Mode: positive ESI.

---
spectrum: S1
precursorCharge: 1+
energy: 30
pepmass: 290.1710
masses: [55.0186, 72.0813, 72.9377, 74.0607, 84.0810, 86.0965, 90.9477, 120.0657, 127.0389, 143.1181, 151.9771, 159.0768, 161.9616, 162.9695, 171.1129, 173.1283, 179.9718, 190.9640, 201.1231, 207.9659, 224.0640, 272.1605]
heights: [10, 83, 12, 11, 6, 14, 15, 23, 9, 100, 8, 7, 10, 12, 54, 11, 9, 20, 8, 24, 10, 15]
[M+H]+ of C12H23N3O5; a weak lead is Val-Ala-Thr, CC(NC(=O)C(N)C(C)C)C(=O)NC(C(=O)O)C(C)O or something close to it. Estimated probability 0.52. Observed at 88 s.
Candidates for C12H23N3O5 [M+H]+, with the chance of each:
Val-Ala-Thr, CC(NC(=O)C(N)C(C)C)C(=O)NC(C(=O)O)C(C)O 0.52
Ala-Val-Thr, CC(N)C(=O)NC(C(=O)NC(C(=O)O)C(C)O)C(C)C 0.03
none of these 0.45
Peak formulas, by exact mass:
55.0186 = C3H3O+
72.0813 = C4H10N+
74.0607 = C3H8NO+
84.0810 = C5H10N+
86.0965 = C5H12N+
120.0657 = C4H10NO3+
127.0389 = C6H7O3+
143.1181 = C7H15N2O+
159.0768 = C6H11N2O3+
171.1129 = C8H15N2O2+
173.1283 = C8H17N2O2+
201.1231 = C9H17N2O3+ (C3H7NO2 lost)
272.1605 = C12H22N3O4+ (H2O lost)

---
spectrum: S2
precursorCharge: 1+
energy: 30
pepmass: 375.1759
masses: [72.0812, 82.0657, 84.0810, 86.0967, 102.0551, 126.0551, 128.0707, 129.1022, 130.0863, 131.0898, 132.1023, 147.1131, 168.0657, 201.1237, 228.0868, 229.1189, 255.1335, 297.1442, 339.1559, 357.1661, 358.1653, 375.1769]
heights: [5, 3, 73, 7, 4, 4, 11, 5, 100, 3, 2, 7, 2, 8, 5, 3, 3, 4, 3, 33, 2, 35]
Best ion formula, uncertain: C16H27N2O8+. Estimated probability 0.76. Observed at 86 s.
Peak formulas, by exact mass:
72.0812 = C4H10N+
84.0810 = C5H10N+
86.0967 = C5H12N+
128.0707 = C6H10NO2+
129.1022 = C6H13N2O+
130.0863 = C6H12NO2+
147.1131 = C6H15N2O2+
201.1237 = C9H17N2O3+
228.0868 = C10H14NO5+
357.1661 = C16H25N2O7+ (H2O lost)
375.1769 = C16H27N2O8+ (precursor)

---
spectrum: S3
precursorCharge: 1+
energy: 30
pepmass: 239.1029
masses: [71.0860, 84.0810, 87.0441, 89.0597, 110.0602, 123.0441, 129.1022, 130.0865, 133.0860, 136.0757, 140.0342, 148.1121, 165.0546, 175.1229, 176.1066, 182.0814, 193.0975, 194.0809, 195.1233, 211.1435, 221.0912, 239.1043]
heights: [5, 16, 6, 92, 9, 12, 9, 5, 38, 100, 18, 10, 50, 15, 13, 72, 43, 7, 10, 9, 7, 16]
[M+H]+ of C11H14N2O4; probably Gly-Tyr, NCC(=O)NC(Cc1ccc(O)cc1)C(=O)O or a near isomer. Likely class: Carboxylic acids and derivatives. Estimated probability 0.86. The spectrum may be mixed. Observed at 119 s.
Candidates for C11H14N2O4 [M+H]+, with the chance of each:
Gly-Tyr, NCC(=O)NC(Cc1ccc(O)cc1)C(=O)O 0.13
none of these 0.87
Peak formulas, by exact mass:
71.0860 = C5H11+
84.0810 = C5H10N+
87.0441 = C4H7O2+
89.0597 = C4H9O2+
110.0602 = C6H8NO+
123.0441 = C7H7O2+
130.0865 = C6H12NO2+
136.0757 = C8H10NO+
140.0342 = C6H6NO3+ (C5H9NO lost)
148.1121 = C10H14N+ (CHNO4 lost)
165.0546 = C9H9O3+ (C2H6N2O lost)
182.0814 = C9H12NO3+ (C2H3NO lost)
193.0975 = C10H13N2O2+ (CH2O2 lost)
194.0809 = C10H12NO3+ (CH3NO lost)
221.0912 = C11H13N2O3+ (H2O lost)
239.1043 = C11H15N2O4+ (precursor)

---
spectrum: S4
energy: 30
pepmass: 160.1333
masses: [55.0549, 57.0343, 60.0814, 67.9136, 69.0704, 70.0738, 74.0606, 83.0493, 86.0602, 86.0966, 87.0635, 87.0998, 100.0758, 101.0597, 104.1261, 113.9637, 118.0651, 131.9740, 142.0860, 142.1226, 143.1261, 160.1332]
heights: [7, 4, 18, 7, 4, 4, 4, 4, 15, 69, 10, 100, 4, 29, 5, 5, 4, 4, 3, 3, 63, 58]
Best ion formula, uncertain: C8H18NO2+. The spectrum may be mixed. Observed at 83 s.

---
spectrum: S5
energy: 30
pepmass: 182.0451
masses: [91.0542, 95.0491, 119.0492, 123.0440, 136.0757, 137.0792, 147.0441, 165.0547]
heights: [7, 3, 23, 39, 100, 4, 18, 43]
Best ion formula, uncertain: C8H8NO4+. Another ion of the same compound would help confirm this. Much of the strong signal is not assigned to this ion. The spectrum may be mixed. Observed at 80 s.

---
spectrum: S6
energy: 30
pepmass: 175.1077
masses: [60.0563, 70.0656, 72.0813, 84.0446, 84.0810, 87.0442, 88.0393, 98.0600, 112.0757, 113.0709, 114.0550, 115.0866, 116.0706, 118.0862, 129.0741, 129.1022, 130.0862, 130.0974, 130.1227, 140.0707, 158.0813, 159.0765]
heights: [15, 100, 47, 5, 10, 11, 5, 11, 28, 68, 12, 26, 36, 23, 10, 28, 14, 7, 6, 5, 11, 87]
[M+H]+ of C7H14N2O3; a weak lead is Gly-Val, CC(C)C(NC(=O)CN)C(=O)O or something close to it. Likely class: Carboxylic acids and derivatives. Estimated probability 0.58. The spectrum may be mixed. Observed at 56 s.
Candidates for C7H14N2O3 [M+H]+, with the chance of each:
Gly-Val, CC(C)C(NC(=O)CN)C(=O)O 0.44
none of these 0.56
Peak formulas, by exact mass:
70.0656 = C4H8N+
72.0813 = C4H10N+
84.0446 = C4H6NO+ (C3H9NO2 lost)
84.0810 = C5H10N+ (C2H5NO3 lost)
87.0442 = C4H7O2+ (C3H8N2O lost)
88.0393 = C3H6NO2+ (C4H9NO lost)
98.0600 = C5H8NO+ (C2H7NO2 lost)
112.0757 = C6H10NO+ (CH5NO2 lost)
113.0709 = C5H9N2O+ (C2H6O2 lost)
114.0550 = C5H8NO2+ (C2H7NO lost)
115.0866 = C5H11N2O+ (C2H4O2 lost)
116.0706 = C5H10NO2+ (C2H5NO lost)
118.0862 = C5H12NO2+ (C2H3NO lost)
129.1022 = C6H13N2O+ (CH2O2 lost)
130.0862 = C6H12NO2+ (CH3NO lost)
140.0707 = C7H10NO2+ (H2O + NH3 lost)
158.0813 = C7H12NO3+ (NH3 lost)
159.0765 = C6H11N2O3+ (CH4 lost)

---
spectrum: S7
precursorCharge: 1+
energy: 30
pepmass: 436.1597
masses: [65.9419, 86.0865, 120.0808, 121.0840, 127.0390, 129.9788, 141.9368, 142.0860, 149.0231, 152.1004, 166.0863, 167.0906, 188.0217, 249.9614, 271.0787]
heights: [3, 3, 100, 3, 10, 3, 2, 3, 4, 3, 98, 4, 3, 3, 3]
Best ion formula, uncertain: C21H26NO9+. Estimated probability 0.73. Observed at 157 s.
Peak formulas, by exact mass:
120.0808 = C8H10N+
127.0390 = C6H7O3+
166.0863 = C9H12NO2+

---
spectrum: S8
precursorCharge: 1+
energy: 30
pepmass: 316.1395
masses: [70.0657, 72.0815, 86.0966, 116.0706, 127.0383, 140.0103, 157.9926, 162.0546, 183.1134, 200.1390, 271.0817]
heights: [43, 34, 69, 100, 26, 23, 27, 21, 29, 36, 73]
Best ion formula, uncertain: C14H22NO7+. Another ion of the same compound would help confirm this. Estimated probability 0.61. Observed at 187 s.
Peak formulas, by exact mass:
70.0657 = C4H8N+
72.0815 = C4H10N+
86.0966 = C5H12N+
116.0706 = C5H10NO2+
127.0383 = C6H7O3+
140.0103 = C6H4O4+•
162.0546 = C9H8NO2+
271.0817 = C12H15O7+ (C2H7N lost)

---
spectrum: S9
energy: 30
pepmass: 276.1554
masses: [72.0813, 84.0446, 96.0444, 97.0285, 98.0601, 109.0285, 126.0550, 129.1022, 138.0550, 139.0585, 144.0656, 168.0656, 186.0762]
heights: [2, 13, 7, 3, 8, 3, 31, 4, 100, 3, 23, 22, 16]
Likely formula C11H21N3O5 ([M+H]+, ion C11H22N3O5+). A better scan would help confirm this. Estimated probability 0.93. The spectrum may be mixed. Observed at 88 s.
Peak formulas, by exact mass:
84.0446 = C4H6NO+
96.0444 = C5H6NO+
98.0601 = C5H8NO+
126.0550 = C6H8NO2+
138.0550 = C7H8NO2+
144.0656 = C6H10NO3+
168.0656 = C8H10NO3+
186.0762 = C8H12NO4+ (C3H10N2O lost)

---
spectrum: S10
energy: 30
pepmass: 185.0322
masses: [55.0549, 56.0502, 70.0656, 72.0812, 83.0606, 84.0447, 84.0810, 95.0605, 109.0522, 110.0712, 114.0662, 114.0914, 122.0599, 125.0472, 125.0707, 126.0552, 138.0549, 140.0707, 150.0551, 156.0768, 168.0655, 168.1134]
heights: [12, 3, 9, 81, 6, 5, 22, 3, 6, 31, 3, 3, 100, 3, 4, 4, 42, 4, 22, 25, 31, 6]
The ion is C5H10KN2O3+. Another ion of the same compound would help confirm this. Much of the strong signal is not assigned to this ion. Observed at 47 s.

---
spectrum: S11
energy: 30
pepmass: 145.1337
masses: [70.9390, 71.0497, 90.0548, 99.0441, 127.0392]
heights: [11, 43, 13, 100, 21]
Likely formula C7H16N2O ([M+H]+, ion C7H17N2O+). Much of the strong signal is not assigned to this ion. The spectrum may be mixed. Observed at 151 s.

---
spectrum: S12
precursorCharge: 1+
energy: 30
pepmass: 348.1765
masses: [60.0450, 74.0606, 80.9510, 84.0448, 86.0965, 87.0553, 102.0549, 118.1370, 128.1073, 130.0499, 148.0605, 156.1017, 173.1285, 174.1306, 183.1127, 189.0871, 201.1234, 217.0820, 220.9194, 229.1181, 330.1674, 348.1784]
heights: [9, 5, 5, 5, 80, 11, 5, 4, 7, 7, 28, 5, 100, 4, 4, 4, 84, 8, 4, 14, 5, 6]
Likely formula C14H25N3O7 ([M+H]+, ion C14H26N3O7+). Likely class: Polypeptides. Estimated probability 0.99. Observed at 182 s.
Candidates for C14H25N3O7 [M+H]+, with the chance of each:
Leu-Ser-Glu, CC(C)CC(N)C(=O)NC(CO)C(=O)NC(CCC(=O)O)C(=O)O 0.17
none of these 0.83
Peak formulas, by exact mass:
60.0450 = C2H6NO+
74.0606 = C3H8NO+
84.0448 = C4H6NO+
86.0965 = C5H12N+
87.0553 = C3H7N2O+
102.0549 = C4H8NO2+
128.1073 = C7H14NO+
130.0499 = C5H8NO3+
148.0605 = C5H10NO4+
156.1017 = C8H14NO2+
173.1285 = C8H17N2O2+
183.1127 = C9H15N2O2+
189.0871 = C7H13N2O4+
201.1234 = C9H17N2O3+
217.0820 = C8H13N2O5+
229.1181 = C10H17N2O4+
330.1674 = C14H24N3O6+ (H2O lost)
348.1784 = C14H26N3O7+ (precursor)

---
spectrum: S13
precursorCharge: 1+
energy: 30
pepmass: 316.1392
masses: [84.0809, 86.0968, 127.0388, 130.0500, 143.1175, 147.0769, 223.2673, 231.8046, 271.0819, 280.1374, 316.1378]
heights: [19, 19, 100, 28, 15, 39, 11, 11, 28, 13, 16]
Mass differences fit C2H7N to 271.0819. Small ions: 147.0769 C5H11N2O3+, 130.0500 C5H8NO3+, 127.0388 C6H7O3+, 86.0968 C5H12N+, 84.0809 C5H10N+. Observed at 132 s.

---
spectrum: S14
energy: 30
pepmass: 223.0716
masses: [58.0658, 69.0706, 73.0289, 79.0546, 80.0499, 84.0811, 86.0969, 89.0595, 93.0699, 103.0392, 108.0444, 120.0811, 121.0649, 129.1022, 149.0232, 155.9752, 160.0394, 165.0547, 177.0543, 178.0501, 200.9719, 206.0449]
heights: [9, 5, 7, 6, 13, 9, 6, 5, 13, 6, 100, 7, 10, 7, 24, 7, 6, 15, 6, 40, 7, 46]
Likely formula C10H10N2O4 ([M+H]+, ion C10H11N2O4+). Estimated probability 0.72. The spectrum may be mixed. Observed at 123 s.
Peak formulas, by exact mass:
73.0289 = C3H5O2+
79.0546 = C6H7+
80.0499 = C5H6N+
93.0699 = C7H9+
103.0392 = C4H7O3+
108.0444 = C6H6NO+
120.0811 = C8H10N+
121.0649 = C8H9O+
149.0232 = C8H5O3+ (C2H6N2O lost)
160.0394 = C9H6NO2+ (CH5NO2 lost)
165.0547 = C9H9O3+ (CH2N2O lost)
178.0501 = C9H8NO3+ (CH3NO lost)
206.0449 = C10H8NO4+ (NH3 lost)

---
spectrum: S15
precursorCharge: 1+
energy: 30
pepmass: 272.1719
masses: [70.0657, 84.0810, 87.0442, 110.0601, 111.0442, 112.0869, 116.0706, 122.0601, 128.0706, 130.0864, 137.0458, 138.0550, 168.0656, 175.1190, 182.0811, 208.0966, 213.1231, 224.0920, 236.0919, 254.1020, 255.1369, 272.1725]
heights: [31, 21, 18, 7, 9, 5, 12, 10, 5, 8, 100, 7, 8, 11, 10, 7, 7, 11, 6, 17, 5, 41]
[M+H]+ of C11H21N5O3; probably Prolylarginine, N=C(N)NCCCC(NC(=O)C1CCCN1)C(=O)O or a near isomer. Likely class: Carboxylic acids and derivatives. A better scan would help confirm this. Estimated probability 0.70. The spectrum may be mixed. Observed at 76 s.
Candidates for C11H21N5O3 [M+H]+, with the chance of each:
NC(N)=NCCCC(N)C(=O)N1CCCC1C(=O)O 0.21
Prolylarginine, N=C(N)NCCCC(NC(=O)C1CCCN1)C(=O)O 0.09
none of these 0.70
Peak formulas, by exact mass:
70.0657 = C4H8N+
84.0810 = C5H10N+
87.0442 = C4H7O2+
110.0601 = C6H8NO+
111.0442 = C6H7O2+
112.0869 = C5H10N3+
116.0706 = C5H10NO2+
122.0601 = C7H8NO+
128.0706 = C6H10NO2+
130.0864 = C6H12NO2+
137.0458 = C5H5N4O+
138.0550 = C7H8NO2+
168.0656 = C8H10NO3+
175.1190 = C6H15N4O2+ (C5H7NO lost)
182.0811 = C9H12NO3+ (C2H10N4 lost)
213.1231 = C10H17N2O3+ (CH5N3 lost)
272.1725 = C11H22N5O3+ (precursor)

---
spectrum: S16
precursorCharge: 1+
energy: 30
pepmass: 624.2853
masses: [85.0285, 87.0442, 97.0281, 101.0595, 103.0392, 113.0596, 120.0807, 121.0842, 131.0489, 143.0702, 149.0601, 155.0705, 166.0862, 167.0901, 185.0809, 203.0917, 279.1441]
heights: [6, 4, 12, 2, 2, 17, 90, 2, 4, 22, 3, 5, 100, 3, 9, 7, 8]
Tentative formulas, best first: C27H46NO15+ (93% of fragment height). Top candidate: [M+NH4]+ of C27H42O15. If C27H46NO15+: fragment formulas: 279.1441 C12H23O7+, 203.0917 C9H15O5+, 185.0809 C9H13O4+, 166.0862 C9H12NO2+, 155.0705 C8H11O3+, 143.0702 C7H11O3+, 113.0596 C6H9O2+, 97.0281 C5H5O2+, 87.0442 C4H7O2+, 85.0285 C4H5O2+. Observed at 162 s.

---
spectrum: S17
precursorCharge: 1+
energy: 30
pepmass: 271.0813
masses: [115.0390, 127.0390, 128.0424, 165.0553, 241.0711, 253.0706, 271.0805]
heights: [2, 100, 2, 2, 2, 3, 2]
Best ion formula, uncertain: C12H15O7+. A better scan would help confirm this. Estimated probability 0.73. Observed at 136 s.
Peak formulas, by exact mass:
127.0390 = C6H7O3+
271.0805 = C12H15O7+ (precursor)

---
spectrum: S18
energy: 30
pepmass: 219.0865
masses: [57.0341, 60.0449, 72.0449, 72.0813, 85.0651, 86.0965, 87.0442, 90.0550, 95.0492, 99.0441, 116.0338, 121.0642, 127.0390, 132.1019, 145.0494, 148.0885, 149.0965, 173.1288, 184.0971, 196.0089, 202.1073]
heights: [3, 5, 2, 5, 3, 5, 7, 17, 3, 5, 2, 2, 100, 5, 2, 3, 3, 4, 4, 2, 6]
Best ion formula, uncertain: C9H15O6+. Estimated probability 0.81. Observed at 142 s.
Peak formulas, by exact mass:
87.0442 = C4H7O2+
99.0441 = C5H7O2+
127.0390 = C6H7O3+ (C3H8O3 lost)

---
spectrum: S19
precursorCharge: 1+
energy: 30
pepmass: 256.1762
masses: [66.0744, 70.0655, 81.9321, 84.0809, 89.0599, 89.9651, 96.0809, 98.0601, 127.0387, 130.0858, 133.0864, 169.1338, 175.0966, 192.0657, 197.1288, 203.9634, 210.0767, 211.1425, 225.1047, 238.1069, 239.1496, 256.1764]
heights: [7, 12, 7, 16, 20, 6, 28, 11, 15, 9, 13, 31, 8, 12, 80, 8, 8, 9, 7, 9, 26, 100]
Likely formula C11H21N5O2 ([M+H]+, ion C11H22N5O2+). A better scan would help confirm this. Estimated probability 0.88. Observed at 135 s.
Candidates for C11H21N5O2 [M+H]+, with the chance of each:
CC(C)C1NC(=O)C(CCCNC(=N)N)NC1=O (in silico) 0.12
CC1CC(C(N)=O)NC(=O)C1CCCN=C(N)N 0.03
CC1CC(NC(=O)CCCCN=C(N)N)C(=O)N1 0.03
none of these 0.82
Peak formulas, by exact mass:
70.0655 = C4H8N+
84.0809 = C5H10N+
96.0809 = C6H10N+
98.0601 = C5H8NO+
130.0858 = C6H12NO2+
169.1338 = C9H17N2O+ (C2H5N3O lost)
197.1288 = C10H17N2O2+ (CH5N3 lost)
211.1425 = C9H17N5O+•
239.1496 = C11H19N4O2+ (NH3 lost)
256.1764 = C11H22N5O2+ (precursor)

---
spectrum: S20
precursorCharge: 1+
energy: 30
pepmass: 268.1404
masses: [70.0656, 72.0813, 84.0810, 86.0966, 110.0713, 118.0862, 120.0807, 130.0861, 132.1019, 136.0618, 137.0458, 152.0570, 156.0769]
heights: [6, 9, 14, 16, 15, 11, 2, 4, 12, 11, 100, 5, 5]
Likely formula C11H17N5O3 ([M+H]+, ion C11H18N5O3+). Likely class: Carboxylic acids and derivatives. Estimated probability 0.85. Observed at 56 s.
Peak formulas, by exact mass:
70.0656 = C4H8N+
72.0813 = C4H10N+
84.0810 = C5H10N+
86.0966 = C5H12N+
110.0713 = C5H8N3+
118.0862 = C5H12NO2+
130.0861 = C6H12NO2+
132.1019 = C6H14NO2+
136.0618 = C5H6N5+
137.0458 = C5H5N4O+
152.0570 = C5H6N5O+
156.0769 = C6H10N3O2+

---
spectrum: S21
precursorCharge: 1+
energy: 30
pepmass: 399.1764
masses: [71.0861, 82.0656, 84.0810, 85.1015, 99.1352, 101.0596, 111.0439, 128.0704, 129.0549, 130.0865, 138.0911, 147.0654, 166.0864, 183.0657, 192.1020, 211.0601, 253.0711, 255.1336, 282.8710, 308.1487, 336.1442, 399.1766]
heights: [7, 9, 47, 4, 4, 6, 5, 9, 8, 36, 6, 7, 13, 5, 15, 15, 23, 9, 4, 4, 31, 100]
Best ion formula, uncertain: C18H27N2O8+. Estimated probability 0.52. Observed at 116 s.
Peak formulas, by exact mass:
71.0861 = C5H11+
82.0656 = C5H8N+
84.0810 = C5H10N+
85.1015 = C6H13+
101.0596 = C5H9O2+
111.0439 = C6H7O2+
128.0704 = C6H10NO2+
129.0549 = C6H9O3+
130.0865 = C6H12NO2+
138.0911 = C8H12NO+
147.0654 = C6H11O4+
166.0864 = C9H12NO2+
183.0657 = C9H11O4+
192.1020 = C11H14NO2+
211.0601 = C10H11O5+
253.0711 = C12H13O6+
255.1336 = C12H19N2O4+
308.1487 = C16H22NO5+ (C2H5NO3 lost)
336.1442 = C17H22NO6+ (CH5NO2 lost)
399.1766 = C18H27N2O8+ (precursor)

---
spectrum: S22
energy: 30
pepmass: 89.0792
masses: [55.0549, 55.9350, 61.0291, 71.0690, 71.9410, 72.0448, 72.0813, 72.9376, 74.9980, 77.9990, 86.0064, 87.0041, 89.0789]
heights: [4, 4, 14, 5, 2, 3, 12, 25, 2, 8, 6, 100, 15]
Unassigned. The spectrum may be mixed. Observed at 136 s.

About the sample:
MS platform: Thermo Scientific Q Exactive Plus
MassIVE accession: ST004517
